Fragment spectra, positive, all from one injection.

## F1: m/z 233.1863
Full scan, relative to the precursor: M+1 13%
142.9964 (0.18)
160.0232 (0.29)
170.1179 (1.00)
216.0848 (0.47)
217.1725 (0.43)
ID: Ion formula probably C11H25N2O3+. Much of the strong signal is not assigned to this ion. It comes off at 14.4 min. Collision energy 30.

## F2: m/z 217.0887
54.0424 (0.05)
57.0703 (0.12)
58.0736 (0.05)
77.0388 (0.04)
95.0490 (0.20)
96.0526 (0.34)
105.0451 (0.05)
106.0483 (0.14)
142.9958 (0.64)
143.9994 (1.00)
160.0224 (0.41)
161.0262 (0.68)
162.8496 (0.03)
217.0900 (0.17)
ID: Reads as magnesium adduct ion (MgC4H16N3O4Na+). (p = 0.55). It comes off at 14.3 min. Collision energy 30.

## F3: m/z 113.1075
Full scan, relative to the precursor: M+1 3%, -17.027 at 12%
65.0299 (0.08)
70.0653 (0.87) <C4H8N+ (loss of C2H5N)>
82.0919 (0.05)
96.0808 (1.00) <C6H10N+ (loss of NH3)>
113.1073 (0.67) <C6H13N2+ precursor>
ID: C6H13N2+; most likely C6H12N2 as [M+H]+. No structure assigned. (p = 0.90). It comes off at 14.4 min. Collision energy 30.

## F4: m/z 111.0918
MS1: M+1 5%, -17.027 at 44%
53.0255 (0.02)
70.0653 (0.19) <C4H8N+ (loss of C2H3N)>
111.0918 (1.00) <C6H11N2+ precursor>
ID: The ion is C6H11N2+. A better scan would help confirm this. (p = 0.97). It comes off at 14.5 min. Collision energy 30.

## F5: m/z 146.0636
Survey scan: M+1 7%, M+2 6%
61.0110 (0.96) <C2H5S+ (loss of C4H7NO)>
70.9099 (0.55)
82.0653 (0.55) <C5H8N+ (loss of CH4OS)>
107.8745 (0.45)
146.0631 (1.00) <C6H12NOS+ precursor>
ID: C6H12NOS+; most likely C6H11NOS as [M+H]+. No structure assigned. (p = 0.74). It comes off at 14.5 min. Collision energy 30.
Candidates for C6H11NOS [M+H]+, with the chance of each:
- 5-methylsulfinylpentyl nitrile, C[S+]([O-])CCCCC#N (37%)
- none of these (63%)

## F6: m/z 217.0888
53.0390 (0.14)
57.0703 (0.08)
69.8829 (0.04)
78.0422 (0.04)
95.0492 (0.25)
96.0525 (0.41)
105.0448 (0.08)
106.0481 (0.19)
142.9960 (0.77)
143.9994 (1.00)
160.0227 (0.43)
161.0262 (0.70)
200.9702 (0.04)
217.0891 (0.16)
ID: Reads as magnesium adduct ion (MgC4H16N3O4Na+). (p = 0.55). It comes off at 14.5 min. Collision energy 30.

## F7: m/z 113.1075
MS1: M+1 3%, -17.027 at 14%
70.0653 (0.83) <C4H8N+ (loss of C2H5N)>
76.0699 (0.07)
96.0810 (1.00) <C6H10N+ (loss of NH3)>
104.9144 (0.06)
113.1074 (0.59) <C6H13N2+ precursor>
ID: C6H13N2+; most likely C6H12N2 as [M+H]+. No structure assigned. (p = 0.88). It comes off at 14.5 min. Collision energy 30.

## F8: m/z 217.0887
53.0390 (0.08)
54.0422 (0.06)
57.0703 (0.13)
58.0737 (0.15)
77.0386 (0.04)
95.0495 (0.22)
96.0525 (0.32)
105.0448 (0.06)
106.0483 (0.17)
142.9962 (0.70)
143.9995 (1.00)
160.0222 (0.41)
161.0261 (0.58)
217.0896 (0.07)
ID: Reads as magnesium adduct ion (MgC4H16N3O4Na+). (p = 0.55). It comes off at 14.4 min. Collision energy 30.

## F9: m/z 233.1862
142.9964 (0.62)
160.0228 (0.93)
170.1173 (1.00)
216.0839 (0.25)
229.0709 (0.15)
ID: Ion formula probably C11H25N2O3+. Much of the strong signal is not assigned to this ion. It comes off at 14.3 min. Collision energy 30.

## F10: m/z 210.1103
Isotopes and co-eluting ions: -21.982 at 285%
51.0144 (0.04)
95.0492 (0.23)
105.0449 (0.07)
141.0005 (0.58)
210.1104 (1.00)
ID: The ion is C9H17NNaO3+. Another ion of the same compound would help confirm this. It comes off at 14.5 min. Collision energy 30.

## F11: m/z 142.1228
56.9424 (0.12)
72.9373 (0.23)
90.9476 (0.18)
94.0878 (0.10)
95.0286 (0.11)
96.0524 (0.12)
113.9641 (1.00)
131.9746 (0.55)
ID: The ion is C8H16NO+. May be an in-source fragment. Much of the strong signal is not assigned to this ion. The spectrum may be mixed. It comes off at 14.6 min. Collision energy 30.

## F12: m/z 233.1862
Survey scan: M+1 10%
142.9961 (0.15)
160.0221 (0.32)
170.1174 (1.00) <C9H16NO2+ (loss of C2H9NO)>
216.0851 (0.11)
ID: Ion formula probably C11H25N2O3+. (p = 0.72). It comes off at 14.5 min. Collision energy 30.
Candidates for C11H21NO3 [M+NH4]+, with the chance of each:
- Ethyl 3-(N-butylacetamido)propionate, CCCCN(CCC(=O)OCC)C(C)=O (18%)
- none of these (82%)

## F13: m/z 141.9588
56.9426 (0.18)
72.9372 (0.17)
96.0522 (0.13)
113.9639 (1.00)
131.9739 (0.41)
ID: Likely inorganic or metal-containing ion. (p = 0.65). It comes off at 14.3 min. Collision energy 30.

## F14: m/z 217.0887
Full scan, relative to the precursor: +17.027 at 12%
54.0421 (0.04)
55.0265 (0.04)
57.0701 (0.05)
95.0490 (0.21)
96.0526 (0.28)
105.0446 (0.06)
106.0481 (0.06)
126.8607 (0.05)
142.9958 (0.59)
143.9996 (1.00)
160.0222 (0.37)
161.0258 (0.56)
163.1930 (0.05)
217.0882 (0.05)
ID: Reads as magnesium adduct ion (MgC4H16N3O4Na+). (p = 0.55). It comes off at 14.5 min. Collision energy 30.

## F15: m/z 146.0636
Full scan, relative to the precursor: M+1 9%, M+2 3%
55.0547 (0.95) <C4H7+ (loss of C2H5NOS)>
82.0652 (0.53) <C5H8N+ (loss of CH4OS)>
87.0262 (0.78) <C4H7S+ (loss of C2H5NO)>
106.9707 (0.44)
146.0636 (1.00) <C6H12NOS+ precursor>
ID: C6H12NOS+; most likely C6H11NOS as [M+H]+. No structure assigned. (p = 0.72). It comes off at 14.6 min. Collision energy 30.
Candidates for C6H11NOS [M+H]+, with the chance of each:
- 5-methylsulfinylpentyl nitrile, C[S+]([O-])CCCCC#N (14%)
- 2-(4-methyl-2,5-dihydro-1,3-thiazol-5-yl)ethanol, CC1=NCSC1CCO (3%)
- none of these (83%)

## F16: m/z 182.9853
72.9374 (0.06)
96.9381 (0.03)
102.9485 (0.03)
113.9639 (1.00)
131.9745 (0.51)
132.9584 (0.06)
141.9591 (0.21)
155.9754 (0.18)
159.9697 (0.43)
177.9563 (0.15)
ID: Likely inorganic or metal-containing ion. (p = 0.80). It comes off at 14.4 min. Collision energy 30.

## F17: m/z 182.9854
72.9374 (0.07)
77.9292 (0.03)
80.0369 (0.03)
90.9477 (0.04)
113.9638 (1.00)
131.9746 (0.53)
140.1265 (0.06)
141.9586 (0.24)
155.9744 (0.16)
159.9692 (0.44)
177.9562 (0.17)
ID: Likely inorganic or metal-containing ion. (p = 0.80). It comes off at 14.4 min. Collision energy 30.

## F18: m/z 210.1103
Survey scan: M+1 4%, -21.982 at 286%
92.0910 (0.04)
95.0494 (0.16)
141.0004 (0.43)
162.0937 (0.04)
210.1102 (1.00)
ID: The ion is C9H17NNaO3+. Another ion of the same compound would help confirm this. It comes off at 14.6 min. Collision energy 30.

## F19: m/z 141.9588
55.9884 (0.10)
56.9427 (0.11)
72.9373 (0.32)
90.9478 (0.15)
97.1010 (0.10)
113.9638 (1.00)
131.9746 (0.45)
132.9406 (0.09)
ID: Likely inorganic or metal-containing ion. (p = 0.80) The spectrum may be mixed. It comes off at 14.5 min. Collision energy 30.

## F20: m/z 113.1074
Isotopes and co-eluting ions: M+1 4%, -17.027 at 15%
70.0236 (0.07)
70.0654 (0.96) <C4H8N+ (loss of C2H5N)>
96.0808 (1.00) <C6H10N+ (loss of NH3)>
113.1076 (0.63) <C6H13N2+ precursor>
ID: C6H13N2+; most likely C6H12N2 as [M+H]+. No structure assigned. (p = 0.88). It comes off at 14.6 min. Collision energy 30.

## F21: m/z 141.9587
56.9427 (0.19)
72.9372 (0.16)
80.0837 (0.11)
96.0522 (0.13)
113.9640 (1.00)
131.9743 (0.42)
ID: Likely inorganic or metal-containing ion. (p = 0.80) The spectrum may be mixed. It comes off at 14.4 min. Collision energy 30.

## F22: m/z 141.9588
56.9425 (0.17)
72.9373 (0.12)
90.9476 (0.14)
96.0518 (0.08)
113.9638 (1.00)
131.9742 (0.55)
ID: Likely inorganic or metal-containing ion. (p = 0.80) The spectrum may be mixed. It comes off at 14.4 min. Collision energy 30.

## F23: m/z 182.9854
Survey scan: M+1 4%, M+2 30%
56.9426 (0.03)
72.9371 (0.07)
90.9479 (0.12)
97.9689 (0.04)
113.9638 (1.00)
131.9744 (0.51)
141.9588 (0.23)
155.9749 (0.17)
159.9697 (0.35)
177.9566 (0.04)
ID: Likely inorganic or metal-containing ion. (p = 0.80). It comes off at 14.5 min. Collision energy 30.

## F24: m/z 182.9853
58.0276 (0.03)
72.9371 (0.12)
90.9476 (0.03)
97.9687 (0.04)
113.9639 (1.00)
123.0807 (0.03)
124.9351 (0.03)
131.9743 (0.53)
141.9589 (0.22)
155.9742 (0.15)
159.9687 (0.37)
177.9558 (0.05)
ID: Likely inorganic or metal-containing ion. (p = 0.80). It comes off at 14.3 min. Collision energy 30.

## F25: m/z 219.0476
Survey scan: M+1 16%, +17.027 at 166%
53.0390 (0.16) <C4H5+ (loss of C8H6O2S)>
77.0392 (0.03)
95.0492 (0.49) <C6H7O+ (loss of C6H4OS)>
105.0450 (0.26)
141.0005 (0.82) <C6H5O2S+ (*S(=O)(=O)c1ccccc1)>
219.0478 (1.00) <C12H11O2S+ precursor>
ID: [M+H]+ of C12H10O2S, probably Diphenylsulfone, O=S(=O)(c1ccccc1)c1ccccc1. Class: Benzene and substituted derivatives. (p = 0.90). It comes off at 14.3 min. Collision energy 30.
Candidates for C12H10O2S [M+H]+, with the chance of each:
- Diphenylsulfone, O=S(=O)(c1ccccc1)c1ccccc1 (90%)
- none of these (10%)

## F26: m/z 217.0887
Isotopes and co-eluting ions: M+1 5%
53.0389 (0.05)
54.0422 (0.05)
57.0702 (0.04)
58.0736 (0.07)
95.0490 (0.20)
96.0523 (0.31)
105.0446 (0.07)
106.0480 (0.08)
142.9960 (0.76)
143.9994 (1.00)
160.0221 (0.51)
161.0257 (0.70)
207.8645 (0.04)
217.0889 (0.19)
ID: Reads as magnesium adduct ion (MgC4H16N3O4Na+). (p = 0.55). It comes off at 14.6 min. Collision energy 30.

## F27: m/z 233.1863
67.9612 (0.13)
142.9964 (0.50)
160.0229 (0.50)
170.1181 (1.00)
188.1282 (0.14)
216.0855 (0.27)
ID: Ion formula probably C11H25N2O3+. Much of the strong signal is not assigned to this ion. The spectrum may be mixed. It comes off at 14.4 min. Collision energy 30.

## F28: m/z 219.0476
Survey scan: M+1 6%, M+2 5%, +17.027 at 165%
53.0390 (0.06) <C4H5+ (loss of C8H6O2S)>
63.0066 (0.03)
77.0389 (0.05) <C6H5+ phenyl>
80.0716 (0.03)
88.9277 (0.03)
95.0493 (0.50) <C6H7O+ (loss of C6H4OS)>
105.0447 (0.19)
141.0006 (0.92) <C6H5O2S+ (*S(=O)(=O)c1ccccc1)>
219.0477 (1.00) <C12H11O2S+ precursor>
ID: [M+H]+ of C12H10O2S, probably Diphenylsulfone, O=S(=O)(c1ccccc1)c1ccccc1. (p = 0.90). It comes off at 14.4 min. Collision energy 30.
Candidates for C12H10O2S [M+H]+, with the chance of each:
- Diphenylsulfone, O=S(=O)(c1ccccc1)c1ccccc1 (90%)
- none of these (10%)

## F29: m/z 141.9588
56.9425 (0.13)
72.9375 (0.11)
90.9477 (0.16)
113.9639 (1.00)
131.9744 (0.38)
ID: Likely inorganic or metal-containing ion. (p = 0.65) The spectrum may be mixed. It comes off at 14.5 min. Collision energy 30.

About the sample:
Organism or sample type: Arabidopsis thaliana
Instrument: Thermo Q Exactive HF hybrid Orbitrap
Material: plant tissue
Method: HILIC amide, positive mode
Dataset: Arabidopsis Nit1 knockout metabolomics
Accession: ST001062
